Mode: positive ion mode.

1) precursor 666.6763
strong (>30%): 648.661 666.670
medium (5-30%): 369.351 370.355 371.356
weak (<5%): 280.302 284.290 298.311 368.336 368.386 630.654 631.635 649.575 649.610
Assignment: C43H88NO3+; most likely C43H87NO3 as [M+H]+. No structure assigned. Retention 551 s.

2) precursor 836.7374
strong (>30%): 523.471 [C33H63O4+] 537.452 [C33H61O5+] 549.486 [C35H65O4+] 563.466 [C35H63O5+] 591.500 [C37H67O5+] 819.707 [C51H95O7+ (NH3 lost)]
medium (5-30%): 184.072 491.402 517.421 565.480 [C35H65O5+] 577.518 [C37H69O4+] 619.523 625.512 819.658
Assignment: C51H98NO7+; most likely C51H94O7 as [M+NH4]+. No structure assigned. (p = 0.97). Retention 553 s.

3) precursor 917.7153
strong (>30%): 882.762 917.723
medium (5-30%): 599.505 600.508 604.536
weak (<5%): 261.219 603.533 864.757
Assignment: Best ion formula, uncertain: C57H98NaO7+. Another ion of the same compound would help confirm this. Retention 558 s.

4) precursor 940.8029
strong (>30%): 603.534 [C39H71O4+] 905.757 [C59H101O6+ (H2O + NH3 lost)] 940.793 [C59H106NO7+ (precursor)]
medium (5-30%): 285.221 [C20H29O+] 577.517 [C37H69O4+] 623.503 [C41H67O4+]
weak (<5%): 601.521 605.549 621.491 625.518 649.517 922.787 923.764
Assignment: Best ion formula, uncertain: C59H106NO7+. Retention 566 s.

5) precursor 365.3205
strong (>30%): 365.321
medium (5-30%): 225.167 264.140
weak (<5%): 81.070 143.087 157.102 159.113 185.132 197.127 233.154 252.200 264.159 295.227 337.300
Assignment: Small ions: 157.102 C12H13+, 81.070 C6H9+. Retention 566 s.

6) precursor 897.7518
strong (>30%): 897.750 [C57H101O7+ (precursor)]
medium (5-30%): 603.530 [C39H71O4+] 615.497 [C39H67O5+]
weak (<5%): 179.143 [C12H19O+] 277.216 [C18H29O2+] 578.515 613.481 [C39H65O5+] 617.514 [C39H69O5+] 641.508 879.744 [C57H99O6+ (H2O lost)] 880.782 894.904
Assignment: Best ion formula, uncertain: C57H101O7+. Another ion of the same compound would help confirm this. (p = 0.56). Retention 568 s.

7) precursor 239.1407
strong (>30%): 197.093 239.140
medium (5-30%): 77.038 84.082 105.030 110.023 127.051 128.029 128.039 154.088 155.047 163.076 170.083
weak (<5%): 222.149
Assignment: Losses from the precursor: C3H6 to 197.093. Small ions: 84.082 C5H10N+. Retention 587 s.

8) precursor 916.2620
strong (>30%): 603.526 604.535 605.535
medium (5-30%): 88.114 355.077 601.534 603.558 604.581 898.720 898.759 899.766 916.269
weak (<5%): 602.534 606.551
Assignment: Likely siloxane background ion. This scan alone may not settle the call. (p = 0.93). Retention 601 s.

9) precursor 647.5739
strong (>30%): 647.577 [C45H75O2+ (precursor)]
medium (5-30%): 359.299 367.334 [C27H43+] 369.348 [C27H45+]
weak (<5%): 109.114 201.166 203.177 273.259 [C20H33+] 279.290 365.328 371.290 439.353 535.437 630.632
Assignment: A weak lead: CE 18:3, C45H74O2, [M+H]+. (p = 0.59). Retention 633 s.

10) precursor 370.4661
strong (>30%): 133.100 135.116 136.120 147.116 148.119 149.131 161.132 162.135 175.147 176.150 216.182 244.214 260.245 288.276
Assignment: Small ions: 161.132 C12H17+, 135.116 C10H15+. Retention 640 s.

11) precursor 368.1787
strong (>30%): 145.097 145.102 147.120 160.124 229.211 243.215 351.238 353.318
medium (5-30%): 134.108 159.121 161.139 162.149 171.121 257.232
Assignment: Small ions: 162.149 C8H20NO2+, 161.139 C6H17N4O+. Retention 644 s.

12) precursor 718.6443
strong (>30%): 369.353 [C27H45+] 718.654 [C49H84NO2+ (precursor)]
medium (5-30%): 397.385 [C29H49+]
weak (<5%): 147.117 161.130 184.075 233.229 658.602
Assignment: A weak lead: CE 22:4, C49H80O2, [M+NH4]+. (p = 0.70). Retention 654 s.

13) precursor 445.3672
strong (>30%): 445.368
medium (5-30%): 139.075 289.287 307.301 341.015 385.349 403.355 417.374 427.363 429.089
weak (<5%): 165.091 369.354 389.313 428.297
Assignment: Ion formula C29H49O3+; adduct and structure open. This scan alone may not settle the call. Retention 656 s.

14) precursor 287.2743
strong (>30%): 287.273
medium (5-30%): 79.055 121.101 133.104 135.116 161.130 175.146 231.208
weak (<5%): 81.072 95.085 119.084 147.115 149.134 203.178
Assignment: Ion formula C21H35+; adduct and structure open. This scan alone may not settle the call. Retention 659 s.

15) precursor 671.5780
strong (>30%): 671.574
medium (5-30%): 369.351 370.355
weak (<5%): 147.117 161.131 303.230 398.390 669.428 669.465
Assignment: A weak lead: CE 18:2, C45H76O2, [M+Na]+. (p = 0.54). Retention 677 s.

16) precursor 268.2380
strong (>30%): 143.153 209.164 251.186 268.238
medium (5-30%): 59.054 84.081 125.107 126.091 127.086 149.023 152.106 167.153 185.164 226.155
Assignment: Losses from the precursor: C3H9N to 209.164. Small ions: 143.153 C8H19N2+, 125.107 C7H13N2+, 84.081 C5H10N+. Retention 747 s.

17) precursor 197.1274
strong (>30%): 113.035 [C4H5N2O2+ (C6H12 lost)] 114.949 155.082 [C7H11N2O2+ (C3H6 lost)] 155.974 197.128 [C10H17N2O2+ (precursor)]
medium (5-30%): 57.072 70.959 72.937 111.984 113.069 113.950 141.091 [C8H13O2+ (C2H4N2 lost)] 154.979 155.118 [C8H15N2O+ (C2H2O lost)]
Assignment: Best ion formula, uncertain: C10H17N2O2+. The call may need more than this one scan. (p = 0.67). Retention 782 s.

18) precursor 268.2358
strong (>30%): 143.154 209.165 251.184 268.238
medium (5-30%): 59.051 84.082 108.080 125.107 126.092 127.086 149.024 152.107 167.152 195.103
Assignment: Small ions: 143.154 C8H19N2+, 125.107 C7H13N2+. Retention 815 s.

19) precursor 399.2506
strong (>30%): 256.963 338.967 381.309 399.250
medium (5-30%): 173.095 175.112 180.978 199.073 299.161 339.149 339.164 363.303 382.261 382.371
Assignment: Best ion formula, uncertain: C18H40O7P+. This scan alone may not settle the call. Retention 960 s.

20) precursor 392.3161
strong (>30%): 149.023 [C8H5O3+] 150.026
medium (5-30%): 167.034 168.037 280.163
weak (<5%): 57.073 71.088 113.133 262.152 279.160
Assignment: Best ion formula, uncertain: C24H42NO3+. The call may need more than this one scan. (p = 0.67). Retention 1052 s.

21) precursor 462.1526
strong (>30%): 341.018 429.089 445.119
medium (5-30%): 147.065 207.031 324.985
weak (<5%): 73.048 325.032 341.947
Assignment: Likely siloxane background ion. (p = 0.95). Retention 1056 s.

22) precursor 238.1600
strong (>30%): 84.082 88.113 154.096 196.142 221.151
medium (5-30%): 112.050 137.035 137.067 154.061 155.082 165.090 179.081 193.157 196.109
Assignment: Small ions: 88.113 C5H14N+. Retention 1069 s.

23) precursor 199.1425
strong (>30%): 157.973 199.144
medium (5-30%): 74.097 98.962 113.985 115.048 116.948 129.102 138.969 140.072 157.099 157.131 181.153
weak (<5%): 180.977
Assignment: Losses from the precursor: C2H2O to 157.131. Small ions: 74.097 C4H12N+. Retention 1071 s.

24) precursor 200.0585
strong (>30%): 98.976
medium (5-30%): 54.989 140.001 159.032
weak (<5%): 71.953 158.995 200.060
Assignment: Likely calcium adduct ion: CaC7H14NO3+. (p = 0.58). Retention 1078 s.

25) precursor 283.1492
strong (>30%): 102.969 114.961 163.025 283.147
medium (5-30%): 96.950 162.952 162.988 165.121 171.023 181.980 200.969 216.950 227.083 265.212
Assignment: Best ion formula, uncertain: C12H28O3PS+. Retention 1091 s.

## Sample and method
Source given for the study: Homo sapiens
Data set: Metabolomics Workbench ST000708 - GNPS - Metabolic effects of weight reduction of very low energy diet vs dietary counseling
Tags: Metabolomics Workbench, ST000708, MS analysis
